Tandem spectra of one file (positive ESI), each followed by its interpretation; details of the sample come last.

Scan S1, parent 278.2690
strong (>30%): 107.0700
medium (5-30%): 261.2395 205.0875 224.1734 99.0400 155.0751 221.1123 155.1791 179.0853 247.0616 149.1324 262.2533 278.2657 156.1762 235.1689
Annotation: Small ions: 107.0700 C4H11O3+. Elutes at 345 s.

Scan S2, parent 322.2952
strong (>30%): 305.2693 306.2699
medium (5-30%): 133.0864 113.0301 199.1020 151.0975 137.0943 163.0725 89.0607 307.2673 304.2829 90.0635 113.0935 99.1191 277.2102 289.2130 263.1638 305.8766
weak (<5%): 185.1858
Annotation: Ion formula probably C17H40NO4+. Another ion of the same compound would help confirm this. Some main peaks are unassigned, so the spectrum may be mixed. Elutes at 352 s.

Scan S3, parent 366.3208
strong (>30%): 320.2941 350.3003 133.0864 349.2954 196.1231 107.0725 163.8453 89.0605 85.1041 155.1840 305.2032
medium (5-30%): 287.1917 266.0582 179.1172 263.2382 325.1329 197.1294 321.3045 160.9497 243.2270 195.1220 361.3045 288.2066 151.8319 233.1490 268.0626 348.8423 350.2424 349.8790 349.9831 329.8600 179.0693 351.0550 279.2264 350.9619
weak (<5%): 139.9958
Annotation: Precursor loses NH3 to 349.2954. Small ions: 89.0605 C4H9O2+. Possible markers: 89.0605 (polyethylene glycol unit). Elutes at 356 s.

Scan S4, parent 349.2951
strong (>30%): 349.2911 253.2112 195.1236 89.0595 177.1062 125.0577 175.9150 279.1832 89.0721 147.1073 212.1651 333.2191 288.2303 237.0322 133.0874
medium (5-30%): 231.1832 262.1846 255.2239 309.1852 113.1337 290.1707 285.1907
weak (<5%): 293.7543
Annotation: Small ions: 113.1337 C8H17+, 89.0721 C3H9N2O+, 89.0595 C4H9O2+. Possible markers: 89.0595 (polyethylene glycol unit). Elutes at 358 s.

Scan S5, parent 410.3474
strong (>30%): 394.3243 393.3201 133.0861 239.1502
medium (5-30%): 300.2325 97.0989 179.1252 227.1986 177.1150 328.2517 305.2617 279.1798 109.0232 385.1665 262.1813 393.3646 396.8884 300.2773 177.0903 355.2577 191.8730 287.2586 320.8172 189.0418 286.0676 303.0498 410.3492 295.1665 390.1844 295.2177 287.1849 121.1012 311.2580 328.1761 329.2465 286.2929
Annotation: Ion formula probably C21H48NO6+. Some main peaks are unassigned, so the spectrum may be mixed. Elutes at 360 s.

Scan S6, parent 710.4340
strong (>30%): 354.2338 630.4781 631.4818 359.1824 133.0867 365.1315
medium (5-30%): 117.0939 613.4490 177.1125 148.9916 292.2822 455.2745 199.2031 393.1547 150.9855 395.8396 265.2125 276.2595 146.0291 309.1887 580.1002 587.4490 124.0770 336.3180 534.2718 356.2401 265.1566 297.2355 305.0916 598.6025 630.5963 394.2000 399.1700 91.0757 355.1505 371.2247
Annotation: Precursor loses SO3 to 630.4781. Small ions: 124.0770 C7H10NO+, 91.0757 C4H11O2+. Elutes at 370 s.

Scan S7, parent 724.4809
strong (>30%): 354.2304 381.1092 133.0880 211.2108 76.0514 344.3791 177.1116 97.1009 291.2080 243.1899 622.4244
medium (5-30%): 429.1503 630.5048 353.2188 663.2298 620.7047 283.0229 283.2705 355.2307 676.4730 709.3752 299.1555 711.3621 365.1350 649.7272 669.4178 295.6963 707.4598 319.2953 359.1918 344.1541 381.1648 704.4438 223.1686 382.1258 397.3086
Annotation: Precursor loses CH4S to 676.4730. Small ions: 97.1009 C7H13+. Elutes at 375 s.

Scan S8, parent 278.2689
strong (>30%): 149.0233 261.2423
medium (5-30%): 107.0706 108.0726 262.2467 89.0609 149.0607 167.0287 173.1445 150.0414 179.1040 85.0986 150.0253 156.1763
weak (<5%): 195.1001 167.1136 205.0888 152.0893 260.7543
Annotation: Precursor loses NH3 to 261.2423. Elutes at 392 s.

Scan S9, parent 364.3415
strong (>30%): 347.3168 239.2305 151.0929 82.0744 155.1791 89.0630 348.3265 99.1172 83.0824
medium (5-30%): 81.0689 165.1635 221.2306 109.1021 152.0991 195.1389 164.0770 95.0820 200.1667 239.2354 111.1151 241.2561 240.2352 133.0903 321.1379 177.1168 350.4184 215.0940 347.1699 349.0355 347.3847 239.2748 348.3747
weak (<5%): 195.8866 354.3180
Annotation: Ion formula probably C20H46NO4+. This spectrum alone may not be enough to confirm it. Some main peaks are unassigned, so the spectrum may be mixed. Elutes at 421 s.

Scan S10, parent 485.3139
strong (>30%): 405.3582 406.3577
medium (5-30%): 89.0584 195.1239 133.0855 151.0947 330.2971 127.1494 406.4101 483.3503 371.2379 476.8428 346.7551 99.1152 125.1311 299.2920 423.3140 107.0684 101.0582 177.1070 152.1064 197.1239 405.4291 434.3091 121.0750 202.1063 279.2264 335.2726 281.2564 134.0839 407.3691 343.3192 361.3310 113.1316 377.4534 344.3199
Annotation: Precursor loses SO3 to 405.3582. Small ions: 127.1494 C9H19+, 125.1311 C9H17+, 113.1316 C8H17+, 89.0584 C4H9O2+. Possible markers: 89.0584 (polyethylene glycol unit). Elutes at 453 s.

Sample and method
Organism: Homo sapiens
Acquired on: maXis
Study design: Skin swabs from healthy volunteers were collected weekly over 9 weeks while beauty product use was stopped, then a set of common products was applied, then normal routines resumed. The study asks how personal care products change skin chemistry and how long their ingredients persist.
This injection: method: C18 positive ESI, maXis Q-TOF; material: skin swab, Arm; time: week 9; treatment: personal products resumed; clinical group: healthy
Project: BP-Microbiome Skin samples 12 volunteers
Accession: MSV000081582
